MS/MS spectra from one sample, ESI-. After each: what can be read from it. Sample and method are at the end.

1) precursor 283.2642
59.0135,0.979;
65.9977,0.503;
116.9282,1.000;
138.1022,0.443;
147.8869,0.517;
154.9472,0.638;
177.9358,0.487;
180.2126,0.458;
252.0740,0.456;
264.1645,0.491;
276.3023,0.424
Ion formula probably C18H35O2-. Much of the strong signal is not assigned to this ion. It comes off at 822 s. Energy setting: 35.

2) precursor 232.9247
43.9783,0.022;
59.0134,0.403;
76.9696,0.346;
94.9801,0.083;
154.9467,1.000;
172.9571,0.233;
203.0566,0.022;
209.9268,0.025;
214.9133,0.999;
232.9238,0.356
Reads as inorganic or metal-containing ion. It comes off at 822 s. Energy setting: 35.

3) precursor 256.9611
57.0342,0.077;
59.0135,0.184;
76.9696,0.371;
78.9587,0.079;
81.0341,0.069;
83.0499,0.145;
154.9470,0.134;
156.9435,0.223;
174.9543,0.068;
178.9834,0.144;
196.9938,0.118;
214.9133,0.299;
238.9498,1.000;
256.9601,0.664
Reads as inorganic or metal-containing ion. It comes off at 823 s. Energy setting: 35.

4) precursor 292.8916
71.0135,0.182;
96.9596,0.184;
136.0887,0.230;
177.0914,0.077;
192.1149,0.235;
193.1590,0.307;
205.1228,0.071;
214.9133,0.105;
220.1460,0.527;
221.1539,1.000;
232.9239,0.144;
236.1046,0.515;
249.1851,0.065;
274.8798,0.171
Small ions: 71.0135 C3H3O2-. The spectrum may be mixed. It comes off at 823 s. Energy setting: 35.

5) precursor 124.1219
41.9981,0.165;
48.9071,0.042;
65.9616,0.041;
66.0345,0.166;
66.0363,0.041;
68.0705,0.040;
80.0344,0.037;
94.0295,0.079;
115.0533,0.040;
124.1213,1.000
No confident match or formula. It comes off at 823 s. Energy setting: 35.

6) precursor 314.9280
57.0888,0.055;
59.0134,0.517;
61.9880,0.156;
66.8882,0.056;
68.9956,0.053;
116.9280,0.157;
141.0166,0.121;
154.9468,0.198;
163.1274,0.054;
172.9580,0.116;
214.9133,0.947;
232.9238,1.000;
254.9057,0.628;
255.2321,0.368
Reads as inorganic or metal-containing ion. It comes off at 823 s. Energy setting: 35.

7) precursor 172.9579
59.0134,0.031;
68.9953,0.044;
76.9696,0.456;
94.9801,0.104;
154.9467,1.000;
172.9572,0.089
Reads as inorganic or metal-containing ion. It comes off at 823 s. Energy setting: 35.

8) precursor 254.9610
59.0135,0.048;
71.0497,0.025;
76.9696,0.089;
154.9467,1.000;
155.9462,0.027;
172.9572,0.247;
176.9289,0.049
Reads as inorganic or metal-containing ion. The spectrum may be mixed. It comes off at 824 s. Energy setting: 35.

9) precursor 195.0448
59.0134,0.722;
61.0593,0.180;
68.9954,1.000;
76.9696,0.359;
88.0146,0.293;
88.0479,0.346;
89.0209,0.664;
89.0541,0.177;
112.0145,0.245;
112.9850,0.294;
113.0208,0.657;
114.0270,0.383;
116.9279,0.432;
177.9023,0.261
Ion formula probably C5H11N2O4S-. This spectrum alone may not be enough to confirm it. Much of the strong signal is not assigned to this ion. The spectrum may be mixed. It comes off at 824 s. Energy setting: 35.

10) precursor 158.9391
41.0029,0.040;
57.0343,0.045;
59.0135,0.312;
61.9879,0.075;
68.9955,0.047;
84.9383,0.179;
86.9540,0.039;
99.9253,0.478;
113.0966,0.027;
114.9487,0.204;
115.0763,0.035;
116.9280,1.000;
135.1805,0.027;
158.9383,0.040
Reads as inorganic or metal-containing ion. It comes off at 824 s. Energy setting: 35.

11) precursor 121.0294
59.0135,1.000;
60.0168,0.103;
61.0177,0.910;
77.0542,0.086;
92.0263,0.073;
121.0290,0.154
Ion C7H5O2-, likely [M-H]- of C7H6O2; structure open. It comes off at 824 s. Energy setting: 35.

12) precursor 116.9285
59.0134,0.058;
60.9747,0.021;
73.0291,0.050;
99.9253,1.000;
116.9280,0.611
Reads as inorganic or metal-containing ion. This scan alone may not settle the call. It comes off at 824 s. Energy setting: 35.

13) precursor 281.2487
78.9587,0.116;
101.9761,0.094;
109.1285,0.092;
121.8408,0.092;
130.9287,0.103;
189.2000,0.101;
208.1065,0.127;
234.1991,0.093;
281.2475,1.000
Ion formula probably C18H33O2-. It comes off at 824 s. Energy setting: 35.

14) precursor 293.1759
71.0135,0.186 C3H3O2-;
96.9597,0.182;
136.0890,0.196 C9H12O-•;
177.0919,0.085 C11H13O2-;
192.1152,0.194 C12H16O2-•;
193.1594,0.277 C13H21O-;
214.9138,0.196;
220.1466,0.490 C14H20O2-•;
221.1544,1.000 C14H21O2-;
232.9245,0.164;
236.1053,0.478 C13H16O4-•;
249.1856,0.057 C16H25O2-;
274.8807,0.233;
293.1766,0.084 precursor
[M-H]- of C17H26O4; probably CC(C)(C)C1=CC(O)(CCC(=O)O)C=C(C(C)(C)C)C1=O or a near isomer. Class: Prenol lipids. It comes off at 825 s. Energy setting: 35.
Possible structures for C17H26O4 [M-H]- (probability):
  CC(C)(C)C1=CC(O)(CCC(=O)O)C=C(C(C)(C)C)C1=O, p=44%
  something else, p=56%

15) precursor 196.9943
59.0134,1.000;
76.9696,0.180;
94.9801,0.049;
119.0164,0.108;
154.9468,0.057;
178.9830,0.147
Mass differences fit H2O to 178.9830. Ranked ion formulas (unconfirmed): C5H9O4S2-, score 0.74. The first would be C5H10O4S2 as [M-H]-. If C5H9O4S2-: fragments: 178.9830 C5H7O3S2-, 154.9468 C2H3O4S2-, 119.0164 C4H7O2S-, 94.9801 CH3O3S-, 76.9696 CHO2S-, 59.0134 C2H3O2-. It comes off at 826 s. Energy setting: 35.

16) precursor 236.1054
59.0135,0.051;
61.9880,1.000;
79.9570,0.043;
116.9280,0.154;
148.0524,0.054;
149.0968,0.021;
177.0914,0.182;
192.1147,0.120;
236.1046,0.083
Mass differences fit CO2 to 192.1147. Small ions: 59.0135 C2H3O2-. Ranked ion formulas (unconfirmed): C9H19NO4P-, score 0.19. It comes off at 826 s. Energy setting: 35.

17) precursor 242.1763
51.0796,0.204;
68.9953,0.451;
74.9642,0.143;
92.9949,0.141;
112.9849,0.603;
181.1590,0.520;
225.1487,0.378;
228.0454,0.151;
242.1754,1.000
The ion is C13H24NO3-. This scan alone may not settle the call. It comes off at 826 s. Energy setting: 35.

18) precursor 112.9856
40.0189,0.037;
68.9954,1.000 CF3-
Tentatively Trifluoroacetic acid, O=C(O)C(F)(F)F or a related isomer (C2HF3O2, [M-H]-). Class: Carboxylic acids and derivatives. It comes off at 826 s. Energy setting: 35.
Possible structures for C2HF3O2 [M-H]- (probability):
  Trifluoroacetic acid, O=C(O)C(F)(F)F, p=49%
  something else, p=51%

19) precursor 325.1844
59.0135,0.022;
79.9570,0.033;
119.0499,0.024;
170.0036,0.049;
183.0114,1.000 C8H7O3S-;
184.0192,0.207 C8H8O3S-•;
197.0271,0.095 C9H9O3S-;
198.0350,0.043;
325.1833,0.928 precursor
Tentatively 4-dodecan-6-ylbenzenesulfonic acid, CCCCCCC(CCCCC)c1ccc(S(=O)(=O)O)cc1 or a related isomer (C18H30O3S, [M-H]-). Class: Benzene and substituted derivatives. It comes off at 826 s. Energy setting: 35.
Possible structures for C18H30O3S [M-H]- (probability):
  4-dodecan-3-ylbenzenesulfonic acid, CCCCCCCCCC(CC)c1ccc(S(=O)(=O)O)cc1, p=30%
  4-dodecan-2-ylbenzenesulfonic acid, CCCCCCCCCCC(C)c1ccc(S(=O)(=O)O)cc1, p=9%
  4-dodecan-6-ylbenzenesulfonic acid, CCCCCCC(CCCCC)c1ccc(S(=O)(=O)O)cc1, p=3%
  4-(4,6,8-trimethylnonan-3-yl)benzenesulfonic acid, CCC(c1ccc(S(=O)(=O)O)cc1)C(C)CC(C)CC(C)C, p=3%
  something else, p=55%

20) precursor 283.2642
59.0135,0.032 C2H3O2-;
268.0560,0.025;
283.2639,1.000 precursor
The ion is C18H35O2-. This scan alone may not settle the call. It comes off at 827 s. Energy setting: 35.
Possible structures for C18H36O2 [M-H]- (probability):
  Palmityl acetate, CCCCCCCCCCCCCCCCOC(C)=O, p=29%
  something else, p=71%

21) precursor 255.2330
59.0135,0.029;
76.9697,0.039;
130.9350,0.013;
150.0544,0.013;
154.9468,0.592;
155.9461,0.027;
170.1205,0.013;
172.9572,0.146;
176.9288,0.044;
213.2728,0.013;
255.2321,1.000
The ion is C16H31O2-. It comes off at 827 s. Energy setting: 35.

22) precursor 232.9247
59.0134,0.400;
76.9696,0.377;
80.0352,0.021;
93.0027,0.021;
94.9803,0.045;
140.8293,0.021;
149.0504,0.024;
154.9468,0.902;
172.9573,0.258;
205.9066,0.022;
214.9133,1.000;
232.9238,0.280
Reads as inorganic or metal-containing ion. It comes off at 827 s. Energy setting: 35.

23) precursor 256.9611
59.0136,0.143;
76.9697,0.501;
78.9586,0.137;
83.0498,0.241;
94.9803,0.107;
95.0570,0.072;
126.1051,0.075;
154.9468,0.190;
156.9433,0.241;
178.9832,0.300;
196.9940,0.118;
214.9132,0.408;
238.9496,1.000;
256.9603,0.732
Reads as inorganic or metal-containing ion. It comes off at 828 s. Energy setting: 35.

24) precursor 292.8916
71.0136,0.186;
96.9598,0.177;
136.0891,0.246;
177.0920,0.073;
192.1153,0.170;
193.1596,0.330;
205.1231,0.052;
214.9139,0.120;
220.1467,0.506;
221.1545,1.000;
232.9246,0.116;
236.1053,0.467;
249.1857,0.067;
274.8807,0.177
Small ions: 71.0136 C3H3O2-. The spectrum may be mixed. It comes off at 828 s. Energy setting: 35.

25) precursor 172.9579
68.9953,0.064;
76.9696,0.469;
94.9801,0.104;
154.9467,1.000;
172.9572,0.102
Reads as inorganic or metal-containing ion. It comes off at 828 s. Energy setting: 35.

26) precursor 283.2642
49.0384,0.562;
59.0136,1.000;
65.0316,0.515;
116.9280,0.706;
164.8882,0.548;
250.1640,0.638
Ion C18H35O2-, likely [M-H]- of C18H36O2; structure open. Much of the strong signal is not assigned to this ion. It comes off at 828 s. Energy setting: 35.

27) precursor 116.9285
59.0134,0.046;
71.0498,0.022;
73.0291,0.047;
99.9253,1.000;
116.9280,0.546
Reads as inorganic or metal-containing ion. This scan alone may not settle the call. It comes off at 828 s. Energy setting: 35.

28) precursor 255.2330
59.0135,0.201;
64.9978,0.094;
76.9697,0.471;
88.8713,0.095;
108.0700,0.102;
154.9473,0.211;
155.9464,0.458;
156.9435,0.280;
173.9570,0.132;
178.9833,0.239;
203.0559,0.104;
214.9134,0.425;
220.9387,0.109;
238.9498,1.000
The ion is C16H31O2-. This scan alone may not settle the call. Much of the strong signal is not assigned to this ion. It comes off at 829 s. Energy setting: 35.

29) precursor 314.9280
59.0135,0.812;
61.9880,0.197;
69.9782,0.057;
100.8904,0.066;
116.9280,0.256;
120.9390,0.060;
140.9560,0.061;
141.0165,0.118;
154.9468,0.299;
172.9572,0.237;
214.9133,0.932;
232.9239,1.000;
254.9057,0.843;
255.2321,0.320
Reads as inorganic or metal-containing ion. It comes off at 829 s. Energy setting: 35.

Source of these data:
Species: Homo sapiens
MS platform: Thermo Orbitrap Fusion Lumos Tribrid
Study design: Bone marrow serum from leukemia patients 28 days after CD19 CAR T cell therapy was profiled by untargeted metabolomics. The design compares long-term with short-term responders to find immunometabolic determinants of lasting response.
Clinical group: leukemia, short-term responder to CD19 CAR T therapy
Treatment: CD19 CAR T cell therapy
Time: day 28 after CAR T infusion
Material: bone marrow serum
Method: HILIC negative
Study: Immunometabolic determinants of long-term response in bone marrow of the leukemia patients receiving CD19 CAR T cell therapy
